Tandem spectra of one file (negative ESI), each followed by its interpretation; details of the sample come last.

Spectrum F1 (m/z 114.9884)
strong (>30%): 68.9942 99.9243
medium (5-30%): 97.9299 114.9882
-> Likely inorganic or metal-containing ion. A better scan would help confirm this. The spectrum may be mixed. Elutes at 1854 s. Energy setting: 21.5.

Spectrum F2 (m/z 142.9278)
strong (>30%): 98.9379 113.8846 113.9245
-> Likely inorganic or metal-containing ion. A better scan would help confirm this. Elutes at 1854 s. Energy setting: 21.5.

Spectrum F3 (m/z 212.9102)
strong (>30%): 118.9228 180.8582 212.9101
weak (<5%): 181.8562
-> Likely inorganic or metal-containing ion. Elutes at 1854 s. Energy setting: 21.5.

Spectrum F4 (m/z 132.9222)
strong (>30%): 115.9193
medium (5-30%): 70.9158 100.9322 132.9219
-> Likely inorganic or metal-containing ion. A better scan would help confirm this. Elutes at 1854 s. Energy setting: 21.5.

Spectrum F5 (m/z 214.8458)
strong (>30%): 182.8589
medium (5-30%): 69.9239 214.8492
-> Likely inorganic or metal-containing ion. A better scan would help confirm this. The spectrum may be mixed. Elutes at 1855 s. Energy setting: 21.5.

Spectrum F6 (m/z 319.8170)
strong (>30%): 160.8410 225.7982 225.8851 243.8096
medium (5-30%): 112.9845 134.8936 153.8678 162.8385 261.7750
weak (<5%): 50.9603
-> Likely inorganic or metal-containing ion. Elutes at 1855 s. Energy setting: 21.5.

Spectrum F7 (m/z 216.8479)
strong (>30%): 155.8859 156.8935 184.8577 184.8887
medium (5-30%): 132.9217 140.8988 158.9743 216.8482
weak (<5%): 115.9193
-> Likely inorganic or metal-containing ion. The spectrum may be mixed. Elutes at 1855 s. Energy setting: 21.5.

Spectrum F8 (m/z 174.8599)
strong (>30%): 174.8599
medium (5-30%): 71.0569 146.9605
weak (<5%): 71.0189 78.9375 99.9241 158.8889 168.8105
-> Likely inorganic or metal-containing ion. A better scan would help confirm this. Elutes at 1855 s. Energy setting: 21.5.

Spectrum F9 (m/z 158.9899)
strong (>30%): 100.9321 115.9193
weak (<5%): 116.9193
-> Likely inorganic or metal-containing ion. The spectrum may be mixed. Elutes at 1855 s. Energy setting: 21.5.

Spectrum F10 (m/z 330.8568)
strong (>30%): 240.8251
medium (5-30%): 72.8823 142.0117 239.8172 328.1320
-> Likely inorganic or metal-containing ion. Elutes at 1855 s. Energy setting: 21.5.

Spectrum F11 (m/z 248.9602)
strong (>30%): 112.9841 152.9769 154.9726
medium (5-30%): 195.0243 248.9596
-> Likely inorganic or metal-containing ion. Elutes at 1856 s. Energy setting: 21.5.

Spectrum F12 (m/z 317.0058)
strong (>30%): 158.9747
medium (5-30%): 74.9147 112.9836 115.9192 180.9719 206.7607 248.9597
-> Likely inorganic or metal-containing ion. Elutes at 1856 s. Energy setting: 21.5.

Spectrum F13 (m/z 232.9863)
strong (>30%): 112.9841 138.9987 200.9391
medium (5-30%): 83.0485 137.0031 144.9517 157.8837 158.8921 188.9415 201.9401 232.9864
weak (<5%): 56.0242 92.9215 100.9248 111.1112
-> Likely inorganic or metal-containing ion. The spectrum may be mixed. Elutes at 1856 s. Energy setting: 21.5.

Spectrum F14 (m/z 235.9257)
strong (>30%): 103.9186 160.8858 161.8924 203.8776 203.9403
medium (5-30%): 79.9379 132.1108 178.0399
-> Likely inorganic or metal-containing ion. Elutes at 1856 s. Energy setting: 21.5.

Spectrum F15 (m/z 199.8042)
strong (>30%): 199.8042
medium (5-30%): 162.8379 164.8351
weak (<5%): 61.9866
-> Likely inorganic or metal-containing ion. A better scan would help confirm this. Elutes at 1857 s. Energy setting: 21.5.

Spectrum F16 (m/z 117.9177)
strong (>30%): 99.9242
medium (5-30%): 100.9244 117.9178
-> Likely inorganic or metal-containing ion. A better scan would help confirm this. The spectrum may be mixed. Elutes at 1857 s. Energy setting: 21.5.

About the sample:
Source: Solanum lycopersicum
Mass spectrometer: Thermo Q Exactive Plus Orbitrap
Study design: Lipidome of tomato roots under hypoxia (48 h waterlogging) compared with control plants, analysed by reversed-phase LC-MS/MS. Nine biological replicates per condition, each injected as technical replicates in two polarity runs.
Method: C30 reversed phase, negative mode
Extract: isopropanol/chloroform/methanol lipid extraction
Strain: Moneymaker
Material: roots
Treatment: hypoxia (48 h waterlogging)
Project: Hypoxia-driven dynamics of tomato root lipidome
